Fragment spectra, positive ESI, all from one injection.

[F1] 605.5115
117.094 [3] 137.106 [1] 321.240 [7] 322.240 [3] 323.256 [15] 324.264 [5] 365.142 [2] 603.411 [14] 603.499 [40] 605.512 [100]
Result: Best ion formula, uncertain: C36H70NaO5+. Retention 572 s.

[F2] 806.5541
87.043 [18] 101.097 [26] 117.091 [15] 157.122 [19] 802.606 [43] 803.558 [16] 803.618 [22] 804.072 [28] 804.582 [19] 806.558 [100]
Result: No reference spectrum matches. Formula: undetermined. By mass alone: 157.122 C9H17O2+, 117.091 C6H13O2+, 101.097 C6H13O+. Retention 566 s.

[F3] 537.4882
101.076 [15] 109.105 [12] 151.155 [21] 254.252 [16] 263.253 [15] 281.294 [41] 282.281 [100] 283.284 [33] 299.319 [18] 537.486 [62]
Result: Best ion formula, uncertain: C34H65O4+. This ion alone may not settle the call. Much of the strong signal is not assigned to this ion. Retention 565 s.

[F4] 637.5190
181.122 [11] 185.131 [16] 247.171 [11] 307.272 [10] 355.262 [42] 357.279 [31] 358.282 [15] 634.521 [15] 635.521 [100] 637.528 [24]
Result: Best ion formula, uncertain: C42H69O4+. Retention 564 s.

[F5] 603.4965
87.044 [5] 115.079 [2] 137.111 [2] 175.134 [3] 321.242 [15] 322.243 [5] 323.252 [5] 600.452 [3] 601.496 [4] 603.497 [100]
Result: Ion formula C36H68NaO5+; adduct and structure open. This scan alone may not settle the call. Retention 571 s.

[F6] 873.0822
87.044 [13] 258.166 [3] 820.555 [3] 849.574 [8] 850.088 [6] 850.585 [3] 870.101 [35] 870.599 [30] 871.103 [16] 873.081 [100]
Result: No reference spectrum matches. Formula: undetermined. By mass alone: 87.044 C4H7O2+. Retention 560 s.

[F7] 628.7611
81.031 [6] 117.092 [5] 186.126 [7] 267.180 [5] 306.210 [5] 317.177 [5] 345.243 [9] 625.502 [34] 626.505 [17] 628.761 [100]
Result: Likely inorganic or metal-containing ion. This scan alone may not settle the call. Retention 572 s.

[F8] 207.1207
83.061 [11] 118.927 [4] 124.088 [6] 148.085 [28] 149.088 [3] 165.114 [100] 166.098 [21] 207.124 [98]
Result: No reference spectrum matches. Formula: undetermined. By mass alone: 83.061 C4H7N2+. Retention 576 s.

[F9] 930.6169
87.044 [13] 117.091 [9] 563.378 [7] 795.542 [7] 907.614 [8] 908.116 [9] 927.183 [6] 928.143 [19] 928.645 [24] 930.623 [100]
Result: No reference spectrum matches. Formula: undetermined. By mass alone: 117.091 C6H13O2+, 87.044 C4H7O2+. Retention 578 s.

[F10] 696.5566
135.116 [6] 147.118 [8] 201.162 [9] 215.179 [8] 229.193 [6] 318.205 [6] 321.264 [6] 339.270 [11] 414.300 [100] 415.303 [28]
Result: Best ion formula, uncertain: C44H74NO5+. This scan alone may not settle the call. Retention 561 s.
Peak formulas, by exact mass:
414.300: C26H40NO3+
321.264: C17H37O5+
215.179: C16H23+

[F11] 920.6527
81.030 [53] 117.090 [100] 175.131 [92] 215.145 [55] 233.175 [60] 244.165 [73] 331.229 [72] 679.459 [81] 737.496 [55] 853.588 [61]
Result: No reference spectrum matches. Formula: undetermined. Retention 575 s.

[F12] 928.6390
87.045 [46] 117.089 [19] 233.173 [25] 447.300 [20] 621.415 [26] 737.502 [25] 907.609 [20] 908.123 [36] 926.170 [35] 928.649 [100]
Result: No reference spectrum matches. Formula: undetermined. By mass alone: 87.045 C4H7O2+. Retention 578 s.

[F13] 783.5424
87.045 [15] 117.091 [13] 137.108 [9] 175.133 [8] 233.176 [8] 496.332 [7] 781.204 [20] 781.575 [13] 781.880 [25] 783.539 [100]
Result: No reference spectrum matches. Formula: undetermined. By mass alone: 137.108 C8H13N2+, 117.091 C6H13O2+, 87.045 C4H7O2+. Retention 576 s.

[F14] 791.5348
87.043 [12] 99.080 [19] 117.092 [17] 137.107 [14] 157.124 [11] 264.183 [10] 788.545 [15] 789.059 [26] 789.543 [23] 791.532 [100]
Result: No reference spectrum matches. Formula: undetermined. By mass alone: 137.107 C8H13N2+, 117.092 C6H13O2+. Retention 565 s.

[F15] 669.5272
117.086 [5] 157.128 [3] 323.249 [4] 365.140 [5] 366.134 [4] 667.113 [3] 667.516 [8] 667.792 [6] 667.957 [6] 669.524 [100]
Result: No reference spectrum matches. Formula: undetermined. Retention 566 s.

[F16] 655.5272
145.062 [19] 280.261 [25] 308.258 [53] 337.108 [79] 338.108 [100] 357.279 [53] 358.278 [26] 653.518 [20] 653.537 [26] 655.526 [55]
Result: Ion formula C37H71N2O7+; adduct and structure open. This scan alone may not settle the call. Retention 562 s.

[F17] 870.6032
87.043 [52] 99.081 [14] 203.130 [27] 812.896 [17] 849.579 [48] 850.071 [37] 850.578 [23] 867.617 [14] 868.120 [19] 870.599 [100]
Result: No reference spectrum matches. Formula: undetermined. Retention 560 s.

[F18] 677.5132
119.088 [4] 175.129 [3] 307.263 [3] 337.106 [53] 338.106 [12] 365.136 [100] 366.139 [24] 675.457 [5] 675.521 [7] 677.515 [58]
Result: Best ion formula, uncertain: C42H70NaO5+. This ion alone may not settle the call. Retention 562 s.

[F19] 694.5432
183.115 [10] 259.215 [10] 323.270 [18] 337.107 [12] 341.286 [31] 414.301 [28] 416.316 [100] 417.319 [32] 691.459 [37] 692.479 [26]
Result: Ion formula C44H72NO5+; adduct and structure open. This scan alone may not settle the call. Retention 564 s.

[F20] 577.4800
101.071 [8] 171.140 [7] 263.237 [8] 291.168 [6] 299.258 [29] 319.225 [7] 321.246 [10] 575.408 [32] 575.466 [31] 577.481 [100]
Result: Ion formula C34H66NaO5+; adduct and structure open. This ion alone may not settle the call. Retention 570 s.

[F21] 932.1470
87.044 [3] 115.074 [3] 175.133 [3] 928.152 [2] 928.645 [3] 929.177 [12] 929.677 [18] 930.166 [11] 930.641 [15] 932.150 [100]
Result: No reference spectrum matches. Formula: undetermined. By mass alone: 87.044 C4H7O2+. Retention 570 s.

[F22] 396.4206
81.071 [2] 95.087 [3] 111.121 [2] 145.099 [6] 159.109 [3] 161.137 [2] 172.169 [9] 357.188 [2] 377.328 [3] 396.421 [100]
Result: Best ion formula, uncertain: C26H54NO+. Retention 562 s.

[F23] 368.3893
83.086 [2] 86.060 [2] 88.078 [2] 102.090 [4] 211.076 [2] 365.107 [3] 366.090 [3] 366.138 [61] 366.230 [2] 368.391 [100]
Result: Best ion formula, uncertain: C24H50NO+. This spectrum alone may not be enough to confirm it. Retention 568 s.

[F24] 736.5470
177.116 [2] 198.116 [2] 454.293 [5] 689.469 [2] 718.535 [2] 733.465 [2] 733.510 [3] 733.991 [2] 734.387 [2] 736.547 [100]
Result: Best ion formula, uncertain: C44H75NNaO6+. This ion alone may not settle the call. Retention 575 s.

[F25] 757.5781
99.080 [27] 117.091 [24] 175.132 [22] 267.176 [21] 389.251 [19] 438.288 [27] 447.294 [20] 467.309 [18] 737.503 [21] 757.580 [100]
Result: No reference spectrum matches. Formula: undetermined. Retention 567 s.

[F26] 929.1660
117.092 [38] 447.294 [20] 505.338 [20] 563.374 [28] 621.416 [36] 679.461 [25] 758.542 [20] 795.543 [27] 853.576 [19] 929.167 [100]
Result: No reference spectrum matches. Formula: undetermined. By mass alone: 117.092 C6H13O2+. Retention 575 s.

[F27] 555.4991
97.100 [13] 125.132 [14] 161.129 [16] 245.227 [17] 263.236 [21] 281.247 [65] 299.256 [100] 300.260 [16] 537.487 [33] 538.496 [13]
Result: Likely formula C34H66O5 ([M+H]+, ion C34H67O5+). Retention 569 s.

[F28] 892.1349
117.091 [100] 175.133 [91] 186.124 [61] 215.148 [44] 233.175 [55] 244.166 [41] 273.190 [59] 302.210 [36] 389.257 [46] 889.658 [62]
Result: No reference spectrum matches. Formula: undetermined. Retention 560 s.

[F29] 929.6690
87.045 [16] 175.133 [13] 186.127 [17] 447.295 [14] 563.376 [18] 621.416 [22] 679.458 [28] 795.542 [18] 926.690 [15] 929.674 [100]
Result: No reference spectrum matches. Formula: undetermined. By mass alone: 87.045 C4H7O2+. Retention 575 s.

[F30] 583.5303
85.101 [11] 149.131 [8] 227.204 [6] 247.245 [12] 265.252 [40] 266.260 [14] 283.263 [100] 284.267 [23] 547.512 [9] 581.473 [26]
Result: Likely formula C36H70O5 ([M+H]+, ion C36H71O5+). Class: Fatty Acyls. This scan alone may not settle the call. Retention 574 s.
Peak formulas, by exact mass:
283.263: C18H35O2+
265.252: C18H33O+
85.101: C6H13+
Ranked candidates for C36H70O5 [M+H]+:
12-(12-hydroxyoctadecanoyloxy)octadecanoic acid, CCCCCCC(O)CCCCCCCCCCC(=O)OC(CCCCCC)CCCCCCCCCCC(=O)O 0.11
12-(7-hydroxyoctadecanoyloxy)octadecanoic acid, CCCCCCCCCCCC(O)CCCCCC(=O)OC(CCCCCC)CCCCCCCCCCC(=O)O 0.05
not listed 0.84

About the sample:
Organism: Homo sapiens
Acquired on: maXis
Preparation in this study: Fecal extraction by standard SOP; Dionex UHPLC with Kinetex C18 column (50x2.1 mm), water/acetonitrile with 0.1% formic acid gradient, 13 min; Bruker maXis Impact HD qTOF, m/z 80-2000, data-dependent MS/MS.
Material: feces
Data set: Danone fermentation study
Tags: fecal, fermentation, fermented foods
